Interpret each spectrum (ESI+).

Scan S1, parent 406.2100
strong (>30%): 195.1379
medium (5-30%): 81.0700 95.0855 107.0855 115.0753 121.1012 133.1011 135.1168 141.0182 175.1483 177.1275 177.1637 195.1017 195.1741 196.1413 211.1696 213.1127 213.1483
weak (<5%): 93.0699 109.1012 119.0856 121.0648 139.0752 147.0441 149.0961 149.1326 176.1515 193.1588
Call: Low-mass fragments fit 135.1168 C10H15+, 133.1011 C10H13+, 121.1012 C9H13+, 107.0855 C8H11+, 95.0855 C7H11+, 81.0700 C6H9+. Observed at 2.2 min.

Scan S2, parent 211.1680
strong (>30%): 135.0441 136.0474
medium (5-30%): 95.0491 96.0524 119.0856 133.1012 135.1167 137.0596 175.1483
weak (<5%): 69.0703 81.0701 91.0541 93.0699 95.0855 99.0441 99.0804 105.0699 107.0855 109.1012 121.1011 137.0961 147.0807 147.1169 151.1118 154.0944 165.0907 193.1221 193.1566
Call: Best ion formula, uncertain: C13H23O2+. The call may need more than this one scan. Much of the strong signal is not assigned to this ion. Observed at 2.2 min.

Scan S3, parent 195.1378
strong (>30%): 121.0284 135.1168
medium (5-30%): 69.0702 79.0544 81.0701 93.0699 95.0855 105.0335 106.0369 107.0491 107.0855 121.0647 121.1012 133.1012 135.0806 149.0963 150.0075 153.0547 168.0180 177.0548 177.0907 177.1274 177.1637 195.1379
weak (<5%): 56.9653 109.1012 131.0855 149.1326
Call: C12H19O2+; most likely C12H18O2 as [M+H]+. No structure assigned. Observed at 2.2 min.
Annotated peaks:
  69.0702 C5H9+
  79.0544 C6H7+
  81.0701 C6H9+
  93.0699 C7H9+
  95.0855 C7H11+
  105.0335 C7H5O+
  107.0491 C7H7O+
  107.0855 C8H11+
  109.1012 C8H13+
  121.0647 C8H9O+
  121.1012 C9H13+
  131.0855 C10H11+
  133.1012 C10H13+
  135.0806 C9H11O+
  135.1168 C10H15+
  149.0963 C10H13O+
  149.1326 C11H17+
  177.1274 C12H17O+
  195.1379 precursor

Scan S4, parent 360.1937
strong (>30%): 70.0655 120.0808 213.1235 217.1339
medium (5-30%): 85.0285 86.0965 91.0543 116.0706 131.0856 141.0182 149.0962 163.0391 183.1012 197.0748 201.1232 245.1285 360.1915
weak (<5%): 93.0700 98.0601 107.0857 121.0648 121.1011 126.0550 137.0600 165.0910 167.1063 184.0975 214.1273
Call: Likely Phe-Pro-Pro, NC(Cc1ccccc1)C(=O)N1CCCC1C(=O)N1CCCC1C(=O)O or a close isomer (C19H25N3O4, [M+H]+). Likely class: Polypeptides. Observed at 2.2 min.
Possible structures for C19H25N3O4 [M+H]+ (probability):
  Phe-Pro-Pro, NC(Cc1ccccc1)C(=O)N1CCCC1C(=O)N1CCCC1C(=O)O (0.74)
  not listed (0.26)
Annotated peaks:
  70.0655 C4H8N+
  85.0285 C4H5O2+
  86.0965 C5H12N+
  91.0543 C7H7+
  116.0706 C5H10NO2+
  120.0808 C8H10N+
  131.0856 C10H11+
  141.0182 C6H5O4+
  149.0962 C10H13O+
  163.0391 C9H7O3+
  165.0910 C10H13O2+
  183.1012 C10H15O3+
  201.1232 C9H17N2O3+
  213.1235 C10H17N2O3+
  217.1339 C13H17N2O+
  245.1285 C14H17N2O2+
  360.1915 precursor

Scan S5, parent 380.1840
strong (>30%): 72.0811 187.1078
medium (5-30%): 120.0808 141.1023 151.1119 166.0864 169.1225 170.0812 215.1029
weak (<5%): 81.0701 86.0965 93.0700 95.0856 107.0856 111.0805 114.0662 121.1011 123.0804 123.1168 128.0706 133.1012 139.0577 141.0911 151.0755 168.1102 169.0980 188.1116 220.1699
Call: [M+H]+ of C18H25N3O6; a weak lead is Asp-Val-Phe, CC(C)C(NC(=O)C(N)CC(=O)O)C(=O)NC(Cc1ccccc1)C(=O)O or something close to it. Observed at 2.2 min.
Possible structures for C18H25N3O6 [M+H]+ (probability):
  Asp-Val-Phe, CC(C)C(NC(=O)C(N)CC(=O)O)C(=O)NC(Cc1ccccc1)C(=O)O (0.29)
  not listed (0.71)
Annotated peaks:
  72.0811 C4H10N+
  86.0965 C5H12N+
  93.0700 C7H9+
  114.0662 C4H8N3O+
  120.0808 C8H10N+
  141.1023 C7H13N2O+
  151.0755 C9H11O2+
  151.1119 C10H15O+
  166.0864 C9H12NO2+
  169.1225 C10H17O2+
  170.0812 C8H12NO3+
  187.1078 C8H15N2O3+
  215.1029 C9H15N2O4+

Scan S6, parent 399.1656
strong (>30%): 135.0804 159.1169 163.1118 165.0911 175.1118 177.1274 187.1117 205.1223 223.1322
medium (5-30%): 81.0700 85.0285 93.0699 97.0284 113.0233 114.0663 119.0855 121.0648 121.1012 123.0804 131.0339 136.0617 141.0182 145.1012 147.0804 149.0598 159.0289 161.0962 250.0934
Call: Best ion formula, uncertain: C19H27O9+. Observed at 2.2 min.
Annotated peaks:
  81.0700 C6H9+
  85.0285 C4H5O2+
  93.0699 C7H9+
  97.0284 C5H5O2+
  113.0233 C5H5O3+
  119.0855 C9H11+
  121.0648 C8H9O+
  121.1012 C9H13+
  123.0804 C8H11O+
  131.0339 C5H7O4+
  135.0804 C9H11O+
  141.0182 C6H5O4+
  145.1012 C11H13+
  147.0804 C10H11O+
  149.0598 C9H9O2+
  159.0289 C6H7O5+
  159.1169 C12H15+
  161.0962 C11H13O+
  163.1118 C11H15O+
  165.0911 C10H13O2+
  175.1118 C12H15O+
  177.1274 C12H17O+
  187.1117 C13H15O+
  205.1223 C13H17O2+
  223.1322 C13H19O3+

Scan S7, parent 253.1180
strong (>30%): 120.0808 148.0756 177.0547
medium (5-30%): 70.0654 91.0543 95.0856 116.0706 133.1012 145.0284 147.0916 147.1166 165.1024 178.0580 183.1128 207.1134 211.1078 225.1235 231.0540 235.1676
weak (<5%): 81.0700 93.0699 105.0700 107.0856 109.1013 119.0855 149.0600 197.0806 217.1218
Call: C12H17N2O4+; most likely C12H16N2O4 as [M+H]+. No structure assigned. Observed at 2.3 min.
Annotated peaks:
  70.0654 C4H8N+
  81.0700 C6H9+
  91.0543 C7H7+
  93.0699 C7H9+
  95.0856 C7H11+
  105.0700 C8H9+
  107.0856 C8H11+
  109.1013 C8H13+
  116.0706 C5H10NO2+
  119.0855 C9H11+
  120.0808 C8H10N+
  133.1012 C10H13+
  145.0284 C9H5O2+
  147.0916 C9H11N2+
  147.1166 C11H15+
  148.0756 C9H10NO+
  149.0600 C9H9O2+
  165.1024 C9H13N2O+
  177.0547 C10H9O3+
  183.1128 C9H15N2O2+
  197.0806 C10H13O4+
  207.1134 C11H15N2O2+
  211.1078 C10H15N2O3+
  225.1235 C11H17N2O3+

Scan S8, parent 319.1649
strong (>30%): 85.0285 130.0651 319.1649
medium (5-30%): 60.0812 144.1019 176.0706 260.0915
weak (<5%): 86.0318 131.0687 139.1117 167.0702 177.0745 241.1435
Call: Likely C[N+](C)(C)CC(CC(=O)[O-])OC(=O)Cc1c[nH]c2ccccc12 (C17H22N2O4, [M+H]+). Observed at 2.3 min.
Possible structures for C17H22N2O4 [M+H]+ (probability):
  C[N+](C)(C)CC(CC(=O)[O-])OC(=O)Cc1c[nH]c2ccccc12 (0.72)
  not listed (0.28)
Annotated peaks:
  60.0812 C3H10N+ protonated trimethylamine
  85.0285 C4H5O2+ acylcarnitine marker
  130.0651 C9H8N+ indolylmethyl (quinolinium)
  144.1019 C7H14NO2+ (piece *C(CC(=O)[O-])C[N+](C)(C)C)
  176.0706 C10H10NO2+ (piece *OC(=O)Cc1c[nH]c2ccccc12)
  260.0915 C14H14NO4+
  319.1649 precursor

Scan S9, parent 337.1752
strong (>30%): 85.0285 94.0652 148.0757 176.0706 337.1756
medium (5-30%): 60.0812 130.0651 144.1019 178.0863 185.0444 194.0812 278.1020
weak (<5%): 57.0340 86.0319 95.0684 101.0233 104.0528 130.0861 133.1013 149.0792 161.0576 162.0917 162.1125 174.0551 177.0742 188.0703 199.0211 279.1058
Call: C17H25N2O5+; most likely C17H24N2O5 as [M+H]+. No structure assigned. Observed at 2.3 min.
Possible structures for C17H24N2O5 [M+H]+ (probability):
  C[N+](C)(C)CC(CC(=O)[O-])OC(=O)CCC(=O)Nc1ccccc1 (in silico) (0.22)
  not listed (0.78)
Annotated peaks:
  60.0812 C3H10N+
  85.0285 C4H5O2+
  94.0652 C6H8N+
  130.0651 C9H8N+
  144.1019 C7H14NO2+
  148.0757 C9H10NO+
  176.0706 C10H10NO2+
  178.0863 C10H12NO2+
  185.0444 C8H9O5+
  194.0812 C10H12NO3+
  278.1020 C14H16NO5+
  337.1756 precursor

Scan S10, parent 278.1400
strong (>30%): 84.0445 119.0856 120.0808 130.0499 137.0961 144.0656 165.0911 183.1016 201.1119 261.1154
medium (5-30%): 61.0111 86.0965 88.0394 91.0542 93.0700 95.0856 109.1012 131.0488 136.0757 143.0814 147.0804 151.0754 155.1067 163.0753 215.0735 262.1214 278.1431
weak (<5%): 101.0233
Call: Best ion formula, uncertain: C12H24NO4S+. Observed at 2.3 min.
Annotated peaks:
  61.0111 C2H5S+
  84.0445 C4H6NO+
  86.0965 C5H12N+
  88.0394 C3H6NO2+
  91.0542 C7H7+
  93.0700 C7H9+
  95.0856 C7H11+
  101.0233 C4H5O3+
  109.1012 C8H13+
  119.0856 C9H11+
  120.0808 C8H10N+
  130.0499 C5H8NO3+
  131.0488 C9H7O+
  136.0757 C8H10NO+
  137.0961 C9H13O+
  144.0656 C6H10NO3+
  147.0804 C10H11O+
  151.0754 C9H11O2+
  155.1067 C9H15O2+
  163.0753 C10H11O2+
  165.0911 C10H13O2+
  183.1016 C10H15O3+
  201.1119 C10H17O4+
  215.0735 C10H15O3S+
  261.1154 C12H21O4S+
  278.1431 precursor

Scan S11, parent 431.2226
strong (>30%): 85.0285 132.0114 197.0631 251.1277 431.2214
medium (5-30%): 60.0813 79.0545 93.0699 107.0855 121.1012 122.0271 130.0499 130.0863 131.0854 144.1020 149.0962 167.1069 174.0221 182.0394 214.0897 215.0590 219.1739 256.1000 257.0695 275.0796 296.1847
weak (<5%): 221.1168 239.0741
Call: Low-mass fragments fit 149.0962 C10H13O+, 144.1020 C7H14NO2+, 131.0854 C10H11+, 130.0863 C6H12NO2+, 130.0499 C5H8NO3+, 121.1012 C9H13+, 107.0855 C8H11+, 93.0699 C7H9+, 85.0285 C4H5O2+, 79.0545 C6H7+, 60.0813 C3H10N+. Observed at 2.3 min.

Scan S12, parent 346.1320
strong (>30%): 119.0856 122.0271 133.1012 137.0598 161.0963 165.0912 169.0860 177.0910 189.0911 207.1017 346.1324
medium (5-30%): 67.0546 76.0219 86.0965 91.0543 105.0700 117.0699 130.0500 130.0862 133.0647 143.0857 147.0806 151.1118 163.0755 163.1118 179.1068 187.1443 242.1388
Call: C15H24NO6S+; most likely C15H23NO6S as [M+H]+. No structure assigned. Observed at 2.3 min.
Annotated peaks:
  67.0546 C5H7+
  76.0219 C2H6NS+
  86.0965 C5H12N+
  91.0543 C7H7+
  105.0700 C8H9+
  117.0699 C9H9+
  119.0856 C9H11+
  122.0271 C3H8NO2S+
  130.0500 C5H8NO3+
  130.0862 C6H12NO2+
  133.0647 C9H9O+
  133.1012 C10H13+
  137.0598 C8H9O2+
  143.0857 C11H11+
  147.0806 C10H11O+
  151.1118 C10H15O+
  161.0963 C11H13O+
  163.0755 C10H11O2+
  163.1118 C11H15O+
  165.0912 C10H13O2+
  169.0860 C9H13O3+
  177.0910 C11H13O2+
  179.1068 C11H15O2+
  189.0911 C12H13O2+
  207.1017 C12H15O3+
  242.1388 C12H20NO4+
  346.1324 precursor

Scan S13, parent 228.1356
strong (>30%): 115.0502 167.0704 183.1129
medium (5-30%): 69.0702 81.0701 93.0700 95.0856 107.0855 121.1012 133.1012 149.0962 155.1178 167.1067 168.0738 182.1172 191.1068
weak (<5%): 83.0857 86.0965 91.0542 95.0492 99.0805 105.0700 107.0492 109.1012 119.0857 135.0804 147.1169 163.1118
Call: Low-mass fragments fit 149.0962 C10H13O+, 133.1012 C10H13+, 121.1012 C9H13+, 115.0502 C4H7N2O2+, 107.0855 C8H11+, 95.0856 C7H11+, 93.0700 C7H9+, 81.0701 C6H9+, 69.0702 C5H9+. Observed at 2.3 min.

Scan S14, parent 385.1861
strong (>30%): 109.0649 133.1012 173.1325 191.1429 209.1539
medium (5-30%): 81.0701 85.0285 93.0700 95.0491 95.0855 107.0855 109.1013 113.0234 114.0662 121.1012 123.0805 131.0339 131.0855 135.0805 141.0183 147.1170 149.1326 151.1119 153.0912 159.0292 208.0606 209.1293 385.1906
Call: C19H29O8+; most likely C19H28O8 as [M+H]+. No structure assigned. Observed at 2.3 min.
Possible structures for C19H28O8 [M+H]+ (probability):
  CC(=O)C=CC1=C(C)CC(OC2OC(C(=O)O)C(O)C(O)C2O)CC1(C)C (in silico) (0.06)
  CC1=CC(=O)CC(C)(C)C1C=CC(C)OC1OC(C(=O)O)C(O)C(O)C1O (in silico) (0.04)
  not listed (0.90)
Annotated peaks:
  81.0701 C6H9+
  85.0285 C4H5O2+
  93.0700 C7H9+
  95.0491 C6H7O+
  95.0855 C7H11+
  107.0855 C8H11+
  109.0649 C7H9O+
  109.1013 C8H13+
  113.0234 C5H5O3+
  121.1012 C9H13+
  123.0805 C8H11O+
  131.0339 C5H7O4+
  131.0855 C10H11+
  133.1012 C10H13+
  135.0805 C9H11O+
  141.0183 C6H5O4+
  147.1170 C11H15+
  149.1326 C11H17+
  151.1119 C10H15O+
  153.0912 C9H13O2+
  159.0292 C6H7O5+
  173.1325 C13H17+
  191.1429 C13H19O+
  209.1539 C13H21O2+

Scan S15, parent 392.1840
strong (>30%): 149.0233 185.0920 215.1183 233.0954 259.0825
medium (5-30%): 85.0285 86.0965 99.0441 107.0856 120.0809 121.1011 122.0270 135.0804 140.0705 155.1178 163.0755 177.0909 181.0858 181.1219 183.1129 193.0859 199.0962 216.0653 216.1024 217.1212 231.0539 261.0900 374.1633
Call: Low-mass fragments fit 121.1011 C9H13+, 120.0809 C8H10N+, 107.0856 C8H11+, 86.0965 C5H12N+, 85.0285 C4H5O2+. Formula candidates: C16H30N3O6S+, score 0.11. Observed at 2.3 min.

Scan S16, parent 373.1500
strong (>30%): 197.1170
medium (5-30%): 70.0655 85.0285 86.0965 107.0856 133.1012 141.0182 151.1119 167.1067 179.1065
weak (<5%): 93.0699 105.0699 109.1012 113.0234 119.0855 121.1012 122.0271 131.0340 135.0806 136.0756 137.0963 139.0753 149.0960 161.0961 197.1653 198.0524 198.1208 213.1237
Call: Losses from the precursor: C6H8O6 to 197.1170. Low-mass fragments fit 151.1119 C10H15O+, 133.1012 C10H13+, 107.0856 C8H11+, 86.0965 C5H12N+, 85.0285 C4H5O2+, 70.0655 C4H8N+. Formula candidates: C18H21N4O5+, score 0.37. Observed at 2.3 min.

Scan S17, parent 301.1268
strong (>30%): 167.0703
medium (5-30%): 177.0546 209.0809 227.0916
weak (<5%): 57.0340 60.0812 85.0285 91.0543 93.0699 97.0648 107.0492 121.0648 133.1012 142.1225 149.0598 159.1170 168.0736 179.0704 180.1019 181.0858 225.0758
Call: Best ion formula, uncertain: C14H21O7+. Observed at 2.3 min.
Possible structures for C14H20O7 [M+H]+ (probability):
  COc1cc(CCC(=O)OCC(O)CO)cc(OC)c1O (in silico) (0.11)
  not listed (0.89)
Annotated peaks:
  167.0703 C9H11O3+
  209.0809 C11H13O4+
  227.0916 C11H15O5+

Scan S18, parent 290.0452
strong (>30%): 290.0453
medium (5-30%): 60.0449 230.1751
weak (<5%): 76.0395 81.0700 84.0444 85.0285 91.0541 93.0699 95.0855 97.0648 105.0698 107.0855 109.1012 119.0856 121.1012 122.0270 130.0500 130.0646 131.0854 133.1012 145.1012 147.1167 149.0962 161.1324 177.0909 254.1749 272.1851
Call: Tentatively Aladorian, COc1ccc2c(c1)CN(C(=O)C(=O)O)CCS2 (C12H13NO4S, [M+Na]+). Observed at 2.3 min.
Possible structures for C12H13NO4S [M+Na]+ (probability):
  Aladorian, COc1ccc2c(c1)CN(C(=O)C(=O)O)CCS2 (0.56)
  not listed (0.44)
Annotated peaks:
  60.0449 C2H6NO+
  76.0395 C2H6NO2+
  81.0700 C6H9+
  84.0444 C4H6NO+
  85.0285 C4H5O2+
  91.0541 C7H7+
  93.0699 C7H9+
  95.0855 C7H11+
  97.0648 C6H9O+
  105.0698 C8H9+
  107.0855 C8H11+
  119.0856 C9H11+
  121.1012 C9H13+
  122.0270 C3H8NO2S+
  130.0500 C5H8NO3+
  130.0646 C9H8N+
  131.0854 C10H11+
  133.1012 C10H13+
  145.1012 C11H13+
  149.0962 C10H13O+
  177.0909 C11H13O2+
  290.0453 precursor

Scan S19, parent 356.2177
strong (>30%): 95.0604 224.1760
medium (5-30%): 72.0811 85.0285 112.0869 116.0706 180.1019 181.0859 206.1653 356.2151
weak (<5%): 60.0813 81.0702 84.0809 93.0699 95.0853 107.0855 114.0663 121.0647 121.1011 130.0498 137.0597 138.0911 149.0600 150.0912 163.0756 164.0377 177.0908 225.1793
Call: C17H30N3O5+; most likely C17H29N3O5 as [M+H]+. No structure assigned. Observed at 2.4 min.
Annotated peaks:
  72.0811 C4H10N+
  85.0285 C4H5O2+
  95.0604 C5H7N2+
  112.0869 C5H10N3+
  116.0706 C5H10NO2+
  137.0597 C8H9O2+
  180.1019 C10H14NO2+
  181.0859 C10H13O3+
  206.1653 C12H20N3+
  224.1760 C12H22N3O+
  356.2151 precursor

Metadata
Organism or sample type: Homo sapiens
Acquired on: Q Exactive
Preparation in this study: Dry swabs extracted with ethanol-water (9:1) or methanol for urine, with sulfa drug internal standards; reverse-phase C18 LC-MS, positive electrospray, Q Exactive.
Sample metadata: material: urine; extract: methanol; method: C18 positive ESI, Q Exactive; clinical group: healthy
Data set: Amerindians UrbanizationGradient
MassIVE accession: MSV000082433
